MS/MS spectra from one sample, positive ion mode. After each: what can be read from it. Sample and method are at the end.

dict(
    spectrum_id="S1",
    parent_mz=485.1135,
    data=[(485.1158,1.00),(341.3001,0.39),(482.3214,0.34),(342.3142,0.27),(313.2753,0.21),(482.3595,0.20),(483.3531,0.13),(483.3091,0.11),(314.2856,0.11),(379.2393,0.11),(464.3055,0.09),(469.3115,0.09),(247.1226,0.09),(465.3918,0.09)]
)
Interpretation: Ion formula probably C23H21F3N2NaO3S+. Another ion of the same compound would help confirm this. Much of the strong signal is not assigned to this ion. RT = 411 s

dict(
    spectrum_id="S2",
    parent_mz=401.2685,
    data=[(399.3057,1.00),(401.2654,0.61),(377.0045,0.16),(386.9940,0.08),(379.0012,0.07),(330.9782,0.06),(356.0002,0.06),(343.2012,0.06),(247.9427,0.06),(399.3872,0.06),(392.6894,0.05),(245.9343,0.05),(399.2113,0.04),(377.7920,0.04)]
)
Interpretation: Composition C23H38NaO4+; not identified further. Another ion of the same compound would help confirm this. Much of the strong signal is not assigned to this ion. RT = 402 s

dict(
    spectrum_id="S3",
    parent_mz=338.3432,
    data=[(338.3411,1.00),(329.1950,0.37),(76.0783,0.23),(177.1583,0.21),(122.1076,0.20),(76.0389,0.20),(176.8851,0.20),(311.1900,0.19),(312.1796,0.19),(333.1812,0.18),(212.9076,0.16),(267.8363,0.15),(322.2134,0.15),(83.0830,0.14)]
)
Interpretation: Ion formula probably C22H44NO+. A better scan would help confirm this. RT = 419 s

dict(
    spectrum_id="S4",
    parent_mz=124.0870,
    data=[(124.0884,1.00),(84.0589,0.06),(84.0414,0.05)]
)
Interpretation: Composition C6H10N3+; not identified further. A better scan would help confirm this. RT = 435 s

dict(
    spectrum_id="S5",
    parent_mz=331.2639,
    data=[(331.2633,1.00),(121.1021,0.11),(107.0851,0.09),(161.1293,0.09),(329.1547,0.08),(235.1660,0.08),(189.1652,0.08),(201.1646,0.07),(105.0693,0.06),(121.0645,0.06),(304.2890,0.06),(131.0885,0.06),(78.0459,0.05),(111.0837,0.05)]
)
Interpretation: Peaks explained: 189.1652 C14H21+, 121.1021 C9H13+, 107.0851 C8H11+. Tentatively the lipid FA 22:5 (C22H34O2, [M+H]+). RT = 432 s

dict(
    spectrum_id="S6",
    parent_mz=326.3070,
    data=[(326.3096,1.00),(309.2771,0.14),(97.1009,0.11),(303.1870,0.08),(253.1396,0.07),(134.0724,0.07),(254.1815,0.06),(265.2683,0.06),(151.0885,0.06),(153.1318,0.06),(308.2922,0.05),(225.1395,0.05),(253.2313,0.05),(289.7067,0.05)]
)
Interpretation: Assigned ions: 309.2771 C20H37O2+, 97.1009 C7H13+. Composition C20H40NO2+; not identified further. RT = 408 s

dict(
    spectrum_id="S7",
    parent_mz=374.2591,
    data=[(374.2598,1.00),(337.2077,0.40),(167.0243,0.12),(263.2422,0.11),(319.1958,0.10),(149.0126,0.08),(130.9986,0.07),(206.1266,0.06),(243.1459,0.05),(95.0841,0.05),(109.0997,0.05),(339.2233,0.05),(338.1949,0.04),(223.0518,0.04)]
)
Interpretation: Mass differences fit H2O + NH3 to 339.2233. No confident formula. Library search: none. RT = 405 s

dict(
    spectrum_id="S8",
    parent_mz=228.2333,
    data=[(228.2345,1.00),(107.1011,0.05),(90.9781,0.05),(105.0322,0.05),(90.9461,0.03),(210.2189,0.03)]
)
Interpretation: Ion formula probably C14H30NO+. A better scan would help confirm this. RT = 425 s

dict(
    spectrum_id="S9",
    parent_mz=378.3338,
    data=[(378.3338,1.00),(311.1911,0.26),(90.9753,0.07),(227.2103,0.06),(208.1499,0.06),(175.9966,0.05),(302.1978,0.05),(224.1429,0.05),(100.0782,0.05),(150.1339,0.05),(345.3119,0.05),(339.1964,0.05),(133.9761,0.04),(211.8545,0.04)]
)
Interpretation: Ion formula probably C22H45NNaO2+. Another ion of the same compound would help confirm this. RT = 419 s

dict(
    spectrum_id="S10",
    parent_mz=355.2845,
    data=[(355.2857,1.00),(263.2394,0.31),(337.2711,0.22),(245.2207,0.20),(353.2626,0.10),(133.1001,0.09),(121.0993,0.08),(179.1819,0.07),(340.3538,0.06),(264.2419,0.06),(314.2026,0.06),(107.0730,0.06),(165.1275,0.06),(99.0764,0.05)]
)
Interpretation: Mass differences fit H2O to 337.2711. Likely the lipid MG 18:2 (C21H38O4, [M+H]+). RT = 403 s

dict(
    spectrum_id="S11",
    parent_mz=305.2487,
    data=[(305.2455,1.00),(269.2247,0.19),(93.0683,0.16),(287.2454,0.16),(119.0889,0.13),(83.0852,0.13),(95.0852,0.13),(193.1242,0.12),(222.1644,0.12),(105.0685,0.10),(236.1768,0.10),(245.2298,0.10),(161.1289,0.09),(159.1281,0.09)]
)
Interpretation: Mass differences fit C2H4O2 to 245.2298. Peaks explained: 269.2247 C20H29+, 93.0683 C7H9+, 83.0852 C6H11+. Ion formula probably C20H33O2+. RT = 425 s

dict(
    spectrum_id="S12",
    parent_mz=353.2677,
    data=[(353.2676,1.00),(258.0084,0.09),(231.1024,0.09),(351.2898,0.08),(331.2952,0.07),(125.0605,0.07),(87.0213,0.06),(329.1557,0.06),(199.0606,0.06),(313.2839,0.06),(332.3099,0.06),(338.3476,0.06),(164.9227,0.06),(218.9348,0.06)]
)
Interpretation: Ion formula probably C21H37O4+. A better scan would help confirm this. RT = 424 s

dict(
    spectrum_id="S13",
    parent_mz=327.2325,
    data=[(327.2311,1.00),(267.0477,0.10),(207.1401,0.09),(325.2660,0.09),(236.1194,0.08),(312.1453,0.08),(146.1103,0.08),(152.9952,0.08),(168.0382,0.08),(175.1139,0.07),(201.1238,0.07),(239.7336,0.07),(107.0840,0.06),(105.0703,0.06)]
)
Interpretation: Ion formula probably C22H31O2+. A better scan would help confirm this. RT = 425 s

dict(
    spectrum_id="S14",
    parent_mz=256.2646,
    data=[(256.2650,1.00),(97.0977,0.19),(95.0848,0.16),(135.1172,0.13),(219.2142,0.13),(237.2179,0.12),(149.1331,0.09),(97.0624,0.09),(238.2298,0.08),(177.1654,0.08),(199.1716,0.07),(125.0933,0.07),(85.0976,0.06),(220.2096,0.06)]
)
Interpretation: Composition C16H34NO+; not identified further. A better scan would help confirm this. RT = 418 s

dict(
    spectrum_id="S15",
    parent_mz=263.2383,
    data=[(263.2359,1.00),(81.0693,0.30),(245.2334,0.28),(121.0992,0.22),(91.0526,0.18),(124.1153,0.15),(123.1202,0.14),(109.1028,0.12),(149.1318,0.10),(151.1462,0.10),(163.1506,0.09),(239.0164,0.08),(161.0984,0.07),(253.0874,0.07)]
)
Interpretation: Main product ions: 91.0526 C7H7+, 81.0693 C6H9+. Composition C18H31O+; not identified further. May be an in-source fragment. RT = 405 s

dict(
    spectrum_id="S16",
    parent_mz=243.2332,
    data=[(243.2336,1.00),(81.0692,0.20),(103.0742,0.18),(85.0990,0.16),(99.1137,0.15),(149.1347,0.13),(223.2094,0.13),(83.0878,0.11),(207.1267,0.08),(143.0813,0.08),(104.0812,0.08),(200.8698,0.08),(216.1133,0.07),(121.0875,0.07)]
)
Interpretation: Assigned ions: 103.0742 C5H11O2+, 81.0692 C6H9+. Likely formula C15H30O2 ([M+H]+, ion C15H31O2+). RT = 423 s

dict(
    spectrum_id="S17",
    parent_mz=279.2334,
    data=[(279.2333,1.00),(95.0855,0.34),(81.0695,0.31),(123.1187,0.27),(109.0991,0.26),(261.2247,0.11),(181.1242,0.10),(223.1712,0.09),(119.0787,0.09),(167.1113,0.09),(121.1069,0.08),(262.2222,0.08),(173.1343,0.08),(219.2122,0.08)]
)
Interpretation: Mass differences fit H2O to 261.2247, C4H8 to 223.1712, C2H4O2 to 219.2122. Peaks explained: 123.1187 C9H15+, 95.0855 C7H11+, 81.0695 C6H9+. Composition C18H31O2+; not identified further. RT = 407 s

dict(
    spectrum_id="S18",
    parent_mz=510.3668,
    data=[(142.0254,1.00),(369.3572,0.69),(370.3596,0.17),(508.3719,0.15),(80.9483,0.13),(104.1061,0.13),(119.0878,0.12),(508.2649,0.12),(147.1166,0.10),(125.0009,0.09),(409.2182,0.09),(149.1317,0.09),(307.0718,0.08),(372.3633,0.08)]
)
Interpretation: Composition C29H53NO4P+; not identified further. A better scan would help confirm this. RT = 413 s

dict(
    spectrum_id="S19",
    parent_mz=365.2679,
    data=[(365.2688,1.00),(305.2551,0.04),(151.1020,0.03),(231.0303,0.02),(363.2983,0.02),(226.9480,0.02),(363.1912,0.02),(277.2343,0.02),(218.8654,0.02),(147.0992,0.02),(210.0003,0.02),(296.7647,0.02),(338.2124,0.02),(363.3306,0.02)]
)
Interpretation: Ion formula probably C22H37O4+. A better scan would help confirm this. RT = 427 s

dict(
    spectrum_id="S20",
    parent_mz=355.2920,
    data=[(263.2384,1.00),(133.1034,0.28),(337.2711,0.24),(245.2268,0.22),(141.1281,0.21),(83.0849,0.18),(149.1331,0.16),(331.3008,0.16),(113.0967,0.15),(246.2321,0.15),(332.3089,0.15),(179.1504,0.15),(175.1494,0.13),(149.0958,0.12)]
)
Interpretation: Small ions: 149.1331 C11H17+, 83.0849 C6H11+. No confident formula. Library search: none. RT = 401 s

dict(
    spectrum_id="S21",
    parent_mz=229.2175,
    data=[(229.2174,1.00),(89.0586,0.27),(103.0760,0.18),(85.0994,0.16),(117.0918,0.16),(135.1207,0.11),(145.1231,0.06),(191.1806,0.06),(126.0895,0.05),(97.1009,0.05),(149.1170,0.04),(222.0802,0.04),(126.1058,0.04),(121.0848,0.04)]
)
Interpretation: Main product ions: 117.0918 C6H13O2+, 103.0760 C5H11O2+, 85.0994 C6H13+. Likely the lipid FA 14:0 (C14H28O2, [M+H]+). (p = 0.74). RT = 410 s

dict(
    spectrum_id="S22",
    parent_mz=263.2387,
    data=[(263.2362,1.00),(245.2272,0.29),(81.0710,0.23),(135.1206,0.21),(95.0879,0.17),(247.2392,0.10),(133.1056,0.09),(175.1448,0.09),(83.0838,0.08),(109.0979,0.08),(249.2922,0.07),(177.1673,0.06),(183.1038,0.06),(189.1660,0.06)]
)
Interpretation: Mass differences fit H2O to 245.2272. Assigned ions: 245.2272 C18H29+, 189.1660 C14H21+, 83.0838 C6H11+, 81.0710 C6H9+. Composition C18H31O+; not identified further. RT = 430 s

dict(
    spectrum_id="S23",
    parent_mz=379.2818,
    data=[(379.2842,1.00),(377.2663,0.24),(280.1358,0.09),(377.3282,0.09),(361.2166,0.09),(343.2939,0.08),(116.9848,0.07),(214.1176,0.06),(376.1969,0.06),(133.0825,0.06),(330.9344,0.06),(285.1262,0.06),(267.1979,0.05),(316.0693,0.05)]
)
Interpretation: Ion formula probably C23H39O4+. A better scan would help confirm this. RT = 425 s

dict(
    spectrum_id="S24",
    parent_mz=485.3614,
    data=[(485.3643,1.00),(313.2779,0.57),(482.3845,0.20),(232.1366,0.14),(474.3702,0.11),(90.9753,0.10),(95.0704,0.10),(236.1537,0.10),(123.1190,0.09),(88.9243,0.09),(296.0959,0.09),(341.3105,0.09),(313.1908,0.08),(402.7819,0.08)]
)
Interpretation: Ion formula probably C31H49O4+. A better scan would help confirm this. RT = 439 s

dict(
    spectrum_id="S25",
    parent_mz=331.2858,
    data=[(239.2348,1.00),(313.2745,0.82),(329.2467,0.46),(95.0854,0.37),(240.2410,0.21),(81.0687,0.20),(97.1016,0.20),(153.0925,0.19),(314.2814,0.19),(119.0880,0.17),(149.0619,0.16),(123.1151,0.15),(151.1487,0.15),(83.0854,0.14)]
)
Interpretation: Mass differences fit H2O to 313.2745. Assigned ions: 313.2745 C19H37O3+, 239.2348 C16H31O+, 95.0854 C7H11+, 81.0687 C6H9+. Tentatively the lipid MG 16:0 (C19H38O4, [M+H]+). (p = 0.62). RT = 422 s

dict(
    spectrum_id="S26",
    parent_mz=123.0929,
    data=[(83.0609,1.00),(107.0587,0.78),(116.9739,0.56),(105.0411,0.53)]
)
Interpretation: Assigned ions: 107.0587 C6H7N2+, 83.0609 C4H7N2+. Ion formula probably C7H11N2+. (p = 0.55). RT = 438 s

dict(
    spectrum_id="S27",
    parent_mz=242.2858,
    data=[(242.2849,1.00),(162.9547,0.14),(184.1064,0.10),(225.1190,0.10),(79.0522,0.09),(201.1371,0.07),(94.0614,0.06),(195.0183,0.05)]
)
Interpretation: Ion formula probably C16H36N+. A better scan would help confirm this. RT = 403 s

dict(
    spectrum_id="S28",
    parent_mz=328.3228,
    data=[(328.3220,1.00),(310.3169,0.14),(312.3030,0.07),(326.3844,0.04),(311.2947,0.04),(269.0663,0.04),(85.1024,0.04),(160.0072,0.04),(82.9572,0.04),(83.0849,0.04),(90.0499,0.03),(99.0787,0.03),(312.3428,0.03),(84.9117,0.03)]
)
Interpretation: Mass differences fit NH3 to 311.2947. Peaks explained: 311.2947 C20H39O2+, 85.1024 C6H13+. Ion formula probably C20H42NO2+. RT = 437 s

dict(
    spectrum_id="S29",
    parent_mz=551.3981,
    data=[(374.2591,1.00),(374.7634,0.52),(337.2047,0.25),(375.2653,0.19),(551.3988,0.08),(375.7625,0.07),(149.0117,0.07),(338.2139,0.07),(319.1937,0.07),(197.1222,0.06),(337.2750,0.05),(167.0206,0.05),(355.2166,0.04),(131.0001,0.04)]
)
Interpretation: Ion formula probably C31H56N2O4P+. Another ion of the same compound would help confirm this. (p = 0.78). RT = 405 s

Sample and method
Source: Homo sapiens
Instrument: impact
Extract: ethanol-water (9:1)
Method: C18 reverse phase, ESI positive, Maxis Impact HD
Time: day 12
Clinical group: healthy
Material: feces
Title: Malawi Legume Study
Tags: Stool, metabolomics
